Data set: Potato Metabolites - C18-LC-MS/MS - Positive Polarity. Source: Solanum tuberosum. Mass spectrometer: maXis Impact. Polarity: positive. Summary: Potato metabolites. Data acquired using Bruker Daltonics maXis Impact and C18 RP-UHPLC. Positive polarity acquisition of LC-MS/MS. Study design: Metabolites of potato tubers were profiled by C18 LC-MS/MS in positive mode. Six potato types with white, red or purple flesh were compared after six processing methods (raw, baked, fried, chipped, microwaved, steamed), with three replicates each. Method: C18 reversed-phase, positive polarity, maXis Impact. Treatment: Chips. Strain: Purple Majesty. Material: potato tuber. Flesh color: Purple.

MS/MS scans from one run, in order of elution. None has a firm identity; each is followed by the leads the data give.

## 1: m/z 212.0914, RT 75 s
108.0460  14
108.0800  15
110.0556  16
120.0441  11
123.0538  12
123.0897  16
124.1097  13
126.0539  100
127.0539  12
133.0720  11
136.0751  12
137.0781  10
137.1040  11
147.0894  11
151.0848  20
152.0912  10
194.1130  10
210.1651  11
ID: Ion formula probably C10H14NO4+.

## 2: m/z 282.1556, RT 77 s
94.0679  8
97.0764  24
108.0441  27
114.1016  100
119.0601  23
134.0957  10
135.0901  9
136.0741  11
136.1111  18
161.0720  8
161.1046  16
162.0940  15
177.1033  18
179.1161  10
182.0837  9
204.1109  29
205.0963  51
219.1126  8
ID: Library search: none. Candidate ion formulas, none certain: C12H20N5O3+ (score 0.11, explains 70%). Small ions: 134.0957 C9H12N+, 114.1016 C5H12N3+, 97.0764 C5H9N2+.

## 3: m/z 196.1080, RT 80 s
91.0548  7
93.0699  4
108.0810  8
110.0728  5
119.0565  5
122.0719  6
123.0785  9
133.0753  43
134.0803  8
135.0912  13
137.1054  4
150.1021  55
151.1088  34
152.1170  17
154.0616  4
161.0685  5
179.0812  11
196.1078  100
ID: Ion C9H14N3O2+, likely [M+H]+ of C9H13N3O2; structure open. Confidence 0.84.
Peak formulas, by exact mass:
91.0548 C7H7+
93.0699 C7H9+
108.0810 C7H10N+ loss of C2H4N2O2
122.0719 C6H8N3+ loss of C3H6O2
123.0785 C6H9N3+•
133.0753 C8H9N2+ loss of CH5NO2
135.0912 C8H11N2+ loss of CH3NO2
150.1021 C8H12N3+ loss of CH2O2
152.1170 C8H14N3+ loss of CO2
154.0616 C6H8N3O2+ loss of C3H6
179.0812 C9H11N2O2+ loss of NH3
196.1078 C9H14N3O2+ precursor

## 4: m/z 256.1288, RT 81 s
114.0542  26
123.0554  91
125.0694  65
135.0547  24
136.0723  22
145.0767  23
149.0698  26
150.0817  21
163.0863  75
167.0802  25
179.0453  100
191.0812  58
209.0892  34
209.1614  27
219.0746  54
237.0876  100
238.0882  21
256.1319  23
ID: Ion formula probably C11H18N3O4+. Confidence 0.51.
Peak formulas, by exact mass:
114.0542 C5H8NO2+
123.0554 C6H7N2O+
135.0547 C7H7N2O+
136.0723 C3H10N3O3+
145.0767 C9H9N2+
149.0698 C8H9N2O+
163.0863 C9H11N2O+ loss of C2H7NO3
167.0802 C8H11N2O2+ loss of C3H7NO2
179.0453 C8H7N2O3+ loss of C3H11NO
191.0812 C10H11N2O2+ loss of CH7NO2

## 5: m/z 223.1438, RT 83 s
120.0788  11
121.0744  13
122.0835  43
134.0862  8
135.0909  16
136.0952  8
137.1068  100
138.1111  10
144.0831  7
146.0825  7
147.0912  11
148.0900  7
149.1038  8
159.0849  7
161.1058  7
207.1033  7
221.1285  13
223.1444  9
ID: Ion formula probably C12H19N2O2+. Confidence 0.87.
Peak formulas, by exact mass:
122.0835 C7H10N2+•
135.0909 C8H11N2+ loss of C4H8O2
137.1068 C8H13N2+ loss of C4H6O2
147.0912 C9H11N2+ loss of C3H8O2
161.1058 C10H13N2+ loss of C2H6O2
223.1444 C12H19N2O2+ precursor

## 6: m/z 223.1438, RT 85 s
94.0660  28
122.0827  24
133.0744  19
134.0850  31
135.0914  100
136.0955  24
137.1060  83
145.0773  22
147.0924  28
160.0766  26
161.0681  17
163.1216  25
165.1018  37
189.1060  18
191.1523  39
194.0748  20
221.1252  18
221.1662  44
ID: Ion formula probably C12H19N2O2+.

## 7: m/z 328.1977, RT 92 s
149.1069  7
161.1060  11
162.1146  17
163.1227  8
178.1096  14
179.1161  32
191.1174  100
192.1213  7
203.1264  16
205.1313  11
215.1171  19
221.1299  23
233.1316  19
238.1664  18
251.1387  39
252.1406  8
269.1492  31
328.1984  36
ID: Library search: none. Candidate ion formulas, none certain: C14H26N5O4+ (score 0.69, explains 85%). If right, neutral C14H25N5O4, [M+H]+. If C14H26N5O4+: peaks explained: 269.1492 C13H21N2O4+, 251.1387 C13H19N2O3+, 238.1664 C11H20N5O+, 215.1171 C13H15N2O+, 203.1264 C10H19O4+, 191.1174 C11H15N2O+, 163.1227 C10H15N2+, 161.1060 C10H13N2+, 149.1069 C9H13N2+.

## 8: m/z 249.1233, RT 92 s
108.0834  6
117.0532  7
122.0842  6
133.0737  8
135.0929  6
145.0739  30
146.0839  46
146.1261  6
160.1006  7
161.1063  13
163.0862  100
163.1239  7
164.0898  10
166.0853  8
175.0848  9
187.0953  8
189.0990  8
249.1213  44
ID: Ion C13H17N2O3+, likely [M+H]+ of C13H16N2O3; structure open. This scan alone may not settle the call. Confidence 0.79.
Peak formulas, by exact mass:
117.0532 C5H9O3+
146.0839 C9H10N2+•
161.1063 C10H13N2+ loss of C3H4O3
163.0862 C9H11N2O+ loss of C4H6O2
166.0853 C9H12NO2+ loss of C4H5NO
249.1213 C13H17N2O3+ precursor

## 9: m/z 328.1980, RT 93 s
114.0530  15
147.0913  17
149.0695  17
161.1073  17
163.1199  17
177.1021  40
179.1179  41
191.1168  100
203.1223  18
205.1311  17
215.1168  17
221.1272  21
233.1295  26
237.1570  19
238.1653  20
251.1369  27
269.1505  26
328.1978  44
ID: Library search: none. No formula scored well.

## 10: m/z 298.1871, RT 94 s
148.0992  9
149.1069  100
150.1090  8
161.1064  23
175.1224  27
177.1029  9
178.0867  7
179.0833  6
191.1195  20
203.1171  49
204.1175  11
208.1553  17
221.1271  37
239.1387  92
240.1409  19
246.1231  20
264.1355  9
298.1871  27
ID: Ion formula probably C13H24N5O3+. Confidence 0.51.
Peak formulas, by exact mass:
149.1069 C9H13N2+
161.1064 C10H13N2+
175.1224 C11H15N2+
177.1029 C10H13N2O+
178.0867 C10H12NO2+
203.1171 C12H15N2O+ loss of CH9N3O2
208.1553 C10H18N5+ loss of C3H6O3
221.1271 C12H17N2O2+ loss of CH7N3O
239.1387 C12H19N2O3+ loss of CH5N3
298.1871 C13H24N5O3+ precursor

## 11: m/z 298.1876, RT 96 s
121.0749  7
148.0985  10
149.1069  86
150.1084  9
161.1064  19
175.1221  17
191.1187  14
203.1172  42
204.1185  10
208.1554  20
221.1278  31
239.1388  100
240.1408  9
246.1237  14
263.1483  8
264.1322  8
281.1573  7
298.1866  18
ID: Ion formula probably C13H24N5O3+. Confidence 0.51.
Peak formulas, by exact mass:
121.0749 C7H9N2+
148.0985 C9H12N2+•
149.1069 C9H13N2+
161.1064 C10H13N2+
175.1221 C11H15N2+
191.1187 C11H15N2O+
203.1172 C12H15N2O+ loss of CH9N3O2
208.1554 C10H18N5+ loss of C3H6O3
221.1278 C12H17N2O2+ loss of CH7N3O
239.1388 C12H19N2O3+ loss of CH5N3
263.1483 C13H19N4O2+ loss of H2O + NH3
298.1866 C13H24N5O3+ precursor

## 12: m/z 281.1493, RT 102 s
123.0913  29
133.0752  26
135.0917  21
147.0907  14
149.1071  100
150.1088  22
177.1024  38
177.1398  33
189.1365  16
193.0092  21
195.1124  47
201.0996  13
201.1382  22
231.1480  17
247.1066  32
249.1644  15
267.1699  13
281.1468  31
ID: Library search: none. Candidate ion formulas, none certain: C14H21N2O4+ (score 0.27, explains 73%). Precursor loses C5H8O4 to 149.1071, C6H10O4 to 135.0917. Small ions: 123.0913 C7H11N2+.

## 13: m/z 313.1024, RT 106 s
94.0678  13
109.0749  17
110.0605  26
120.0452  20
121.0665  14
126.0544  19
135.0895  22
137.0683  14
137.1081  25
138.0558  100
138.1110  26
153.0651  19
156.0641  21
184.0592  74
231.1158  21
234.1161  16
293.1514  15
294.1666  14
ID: Ion formula probably C13H17N2O7+. This scan alone may not settle the call. Confidence 0.65.
Peak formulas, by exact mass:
109.0749 C6H9N2+
110.0605 C6H8NO+
120.0452 C7H6NO+
126.0544 C6H8NO2+
137.1081 C8H13N2+
138.0558 C7H8NO2+
153.0651 C7H9N2O2+
156.0641 C7H10NO3+
184.0592 C8H10NO4+
Ranked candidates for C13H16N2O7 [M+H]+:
O=C(Nc1ccccc1)ON=C1OC(CO)C(O)C(O)C1O (24%)
none of these (76%)

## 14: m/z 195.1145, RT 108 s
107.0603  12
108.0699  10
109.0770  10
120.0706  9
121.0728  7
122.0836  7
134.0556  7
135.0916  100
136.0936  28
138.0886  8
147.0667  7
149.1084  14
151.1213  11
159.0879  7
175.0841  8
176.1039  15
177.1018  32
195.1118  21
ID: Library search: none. No formula scored well. Precursor loses CH2O2 to 149.1084. Small ions: 109.0770 C6H9N2+.

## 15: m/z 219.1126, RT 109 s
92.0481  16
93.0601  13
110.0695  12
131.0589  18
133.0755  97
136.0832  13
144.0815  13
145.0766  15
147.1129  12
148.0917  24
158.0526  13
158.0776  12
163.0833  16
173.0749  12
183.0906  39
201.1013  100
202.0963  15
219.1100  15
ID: Ion C12H15N2O2+, likely [M+H]+ of C12H14N2O2; structure open. Confidence 0.84.
Peak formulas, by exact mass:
92.0481 C6H6N+
131.0589 C8H7N2+ loss of C4H8O2
133.0755 C8H9N2+ loss of C4H6O2
144.0815 C10H10N+ loss of C2H5NO2
145.0766 C9H9N2+ loss of C3H6O2
183.0906 C12H11N2+ loss of 2 H2O
201.1013 C12H13N2O+ loss of H2O
219.1100 C12H15N2O2+ precursor

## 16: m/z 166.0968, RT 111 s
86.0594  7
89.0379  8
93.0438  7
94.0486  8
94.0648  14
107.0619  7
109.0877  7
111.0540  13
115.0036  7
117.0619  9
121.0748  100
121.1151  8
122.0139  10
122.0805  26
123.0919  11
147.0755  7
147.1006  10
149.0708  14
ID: Ion C8H12N3O+, likely [M+H]+ of C8H11N3O; structure open. Confidence 0.83.
Peak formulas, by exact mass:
86.0594 C4H8NO+ loss of C4H4N2
89.0379 C7H5+ loss of CH7N3O
93.0438 C5H5N2+ loss of C3H7NO
94.0648 C6H8N+ loss of C2H4N2O
111.0540 C5H7N2O+ loss of C3H5N
121.0748 C7H9N2+ loss of CH3NO
123.0919 C7H11N2+ loss of HNCO
149.0708 C8H9N2O+ loss of NH3

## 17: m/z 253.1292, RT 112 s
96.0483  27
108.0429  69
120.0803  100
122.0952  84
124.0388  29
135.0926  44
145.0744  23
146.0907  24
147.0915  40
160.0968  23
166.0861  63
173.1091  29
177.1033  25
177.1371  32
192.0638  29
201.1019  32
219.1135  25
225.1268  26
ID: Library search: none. Candidate ion formulas, none certain: C11H17N4O3+ (score 0.61, explains 62%). If right, neutral C11H16N4O3, [M+H]+. If C11H17N4O3+: fragment formulas: 166.0861 C9H12NO2+, 160.0968 C7H14NO3+, 147.0915 C9H11N2+, 135.0926 C8H11N2+, 124.0388 C6H6NO2+, 122.0952 C8H12N+, 120.0803 C8H10N+.

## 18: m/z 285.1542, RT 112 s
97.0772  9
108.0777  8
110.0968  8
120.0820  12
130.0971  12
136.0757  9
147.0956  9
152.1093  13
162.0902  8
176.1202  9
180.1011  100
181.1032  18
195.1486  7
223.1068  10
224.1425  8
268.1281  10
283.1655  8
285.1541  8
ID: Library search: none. Candidate ion formulas, none certain: C12H21N4O4+ (score 0.51, explains 58%). If right, neutral C12H20N4O4, [M+H]+. If C12H21N4O4+: peaks explained: 268.1281 C12H18N3O4+, 223.1068 C11H15N2O3+, 195.1486 C11H19N2O+, 180.1011 C10H14NO2+, 162.0902 C10H12NO+, 136.0757 C8H10NO+, 130.0971 C5H12N3O+, 110.0968 C7H12N+. Precursor loses NH3 to 268.1281.

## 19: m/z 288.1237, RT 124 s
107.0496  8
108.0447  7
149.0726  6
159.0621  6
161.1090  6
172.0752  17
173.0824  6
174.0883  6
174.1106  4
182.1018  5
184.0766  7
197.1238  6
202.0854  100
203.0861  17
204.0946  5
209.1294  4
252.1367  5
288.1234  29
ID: Ion C16H18NO4+, likely [M+H]+ of C16H17NO4; structure open. Confidence 0.81.
Peak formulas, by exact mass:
107.0496 C7H7O+
108.0447 C6H6NO+
172.0752 C11H10NO+
184.0766 C12H10NO+
202.0854 C12H12NO2+ loss of C4H6O2
288.1234 C16H18NO4+ precursor

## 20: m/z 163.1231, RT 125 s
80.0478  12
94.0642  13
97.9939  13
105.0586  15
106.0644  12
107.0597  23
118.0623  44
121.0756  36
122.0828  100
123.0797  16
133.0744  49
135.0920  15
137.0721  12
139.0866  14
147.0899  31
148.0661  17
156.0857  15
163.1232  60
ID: Ion C10H15N2+, likely [M+H]+ of C10H14N2; structure open.

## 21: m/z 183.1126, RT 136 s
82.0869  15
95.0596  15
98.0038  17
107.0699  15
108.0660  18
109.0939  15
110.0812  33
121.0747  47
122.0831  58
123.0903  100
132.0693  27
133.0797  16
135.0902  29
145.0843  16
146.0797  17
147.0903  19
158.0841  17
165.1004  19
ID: Ion C9H15N2O2+, likely [M+H]+ of C9H14N2O2; structure open. Much of the strong signal is not assigned to this ion.

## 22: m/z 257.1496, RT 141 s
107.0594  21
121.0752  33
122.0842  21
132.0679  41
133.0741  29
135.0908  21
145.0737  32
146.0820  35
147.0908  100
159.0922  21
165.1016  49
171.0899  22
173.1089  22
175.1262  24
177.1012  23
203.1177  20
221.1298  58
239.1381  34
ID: [M+H]+ of C12H20N2O4; a weak lead is 4-[5-(3,4-dihydroxybutyl)pyrazin-2-yl]butane-1,2-diol, OCC(O)CCc1cnc(CCC(O)CO)cn1 or something close to it. Likely class: Diazines. Confidence 0.50.
Peak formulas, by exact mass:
107.0594 C6H7N2+
121.0752 C7H9N2+
122.0842 C7H10N2+•
132.0679 C8H8N2+•
135.0908 C8H11N2+
146.0820 C6H12NO3+
147.0908 C9H11N2+
159.0922 C10H11N2+ loss of C2H10O4
165.1016 C9H13N2O+ loss of C3H8O3
177.1012 C10H13N2O+ loss of C2H8O3
203.1177 C12H15N2O+ loss of 3 H2O
239.1381 C12H19N2O3+ loss of H2O
Ranked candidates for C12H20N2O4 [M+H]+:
4-[5-(3,4-dihydroxybutyl)pyrazin-2-yl]butane-1,2-diol, OCC(O)CCc1cnc(CCC(O)CO)cn1 (15%)
none of these (85%)

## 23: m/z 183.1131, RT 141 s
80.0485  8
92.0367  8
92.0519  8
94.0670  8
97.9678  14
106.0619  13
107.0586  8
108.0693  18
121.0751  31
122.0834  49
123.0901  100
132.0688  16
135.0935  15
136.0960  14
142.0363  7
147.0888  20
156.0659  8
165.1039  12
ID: The ion is C9H15N2O2+. This scan alone may not settle the call. Much of the strong signal is not assigned to this ion.

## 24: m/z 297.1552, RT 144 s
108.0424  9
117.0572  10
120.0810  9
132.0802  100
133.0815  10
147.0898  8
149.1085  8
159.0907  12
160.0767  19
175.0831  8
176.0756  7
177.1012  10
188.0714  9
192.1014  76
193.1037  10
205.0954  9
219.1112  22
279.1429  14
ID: Ion formula probably C13H21N4O4+. Confidence 0.58.
Peak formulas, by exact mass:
120.0810 C8H10N+
132.0802 C9H10N+
159.0907 C10H11N2+
175.0831 C5H11N4O3+
177.1012 C10H13N2O+
188.0714 C11H10NO2+
192.1014 C11H14NO2+
205.0954 C11H13N2O2+ loss of C2H8N2O2
219.1112 C12H15N2O2+ loss of CH6N2O2
279.1429 C13H19N4O3+ loss of H2O
Ranked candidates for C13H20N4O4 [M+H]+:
COC(=O)C(CCCNC(=N)N)n1c(C=O)ccc1CO (in silico) (15%)
none of these (85%)

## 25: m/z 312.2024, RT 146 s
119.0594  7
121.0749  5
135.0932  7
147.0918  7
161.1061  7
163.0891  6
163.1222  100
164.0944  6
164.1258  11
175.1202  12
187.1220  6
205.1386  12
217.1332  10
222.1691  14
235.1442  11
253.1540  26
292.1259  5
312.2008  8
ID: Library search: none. Candidate ion formulas, none certain: C14H26N5O3+ (score 0.14, explains 77%). Small ions: 163.1222 C10H15N2+.
